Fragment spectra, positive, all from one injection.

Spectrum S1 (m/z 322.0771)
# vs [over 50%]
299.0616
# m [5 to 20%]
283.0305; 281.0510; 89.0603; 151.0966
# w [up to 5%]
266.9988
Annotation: Fragments with one fitting formula: 89.0603 C4H9O2+. tR 10.8 min.

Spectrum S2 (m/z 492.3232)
# vs [over 50%]
405.2190 [C23H34O4P+]
# s [20 to 50%]
265.0624 [C13H14O4P+]; 335.1407 [C18H24O4P+]; 475.2973 [C28H44O4P+]
Annotation: Tentative composition C28H47NO4P+. This ion alone may not settle the call. Confidence 0.82. tR 11.7 min.

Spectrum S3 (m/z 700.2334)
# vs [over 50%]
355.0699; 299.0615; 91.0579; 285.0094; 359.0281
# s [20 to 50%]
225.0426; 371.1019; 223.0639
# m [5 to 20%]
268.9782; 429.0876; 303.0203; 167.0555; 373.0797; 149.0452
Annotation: Reads as siloxane background ion. Confidence 0.95. tR 12.0 min.

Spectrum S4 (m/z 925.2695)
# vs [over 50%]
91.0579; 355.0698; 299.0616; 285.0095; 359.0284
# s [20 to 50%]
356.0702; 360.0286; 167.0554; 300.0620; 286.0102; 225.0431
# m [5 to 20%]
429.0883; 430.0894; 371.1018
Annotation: Reads as siloxane background ion. Confidence 0.95. tR 12.5 min.

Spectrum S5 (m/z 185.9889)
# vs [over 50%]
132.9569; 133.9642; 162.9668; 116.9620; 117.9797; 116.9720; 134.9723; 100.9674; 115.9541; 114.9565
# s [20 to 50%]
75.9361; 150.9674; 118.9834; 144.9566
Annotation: Reads as inorganic or metal-containing ion. Confidence 0.80. tR 13.1 min.

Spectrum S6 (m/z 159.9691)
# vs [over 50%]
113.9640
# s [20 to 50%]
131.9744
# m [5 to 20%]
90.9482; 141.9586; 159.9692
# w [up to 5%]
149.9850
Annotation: Reads as inorganic or metal-containing ion. Confidence 0.80. tR 13.1 min.

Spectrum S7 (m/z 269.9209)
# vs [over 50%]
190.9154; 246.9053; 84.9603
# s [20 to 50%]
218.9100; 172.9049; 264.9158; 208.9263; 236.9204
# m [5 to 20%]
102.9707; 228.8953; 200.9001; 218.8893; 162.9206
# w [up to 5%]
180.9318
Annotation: Reads as inorganic or metal-containing ion. Confidence 0.80. tR 13.1 min.

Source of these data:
Source given for the study: environmental samples
Mass spectrometer: Q Exactive
Method: IODA acquisition, positive mode
Material: seawater dissolved organic matter
Project: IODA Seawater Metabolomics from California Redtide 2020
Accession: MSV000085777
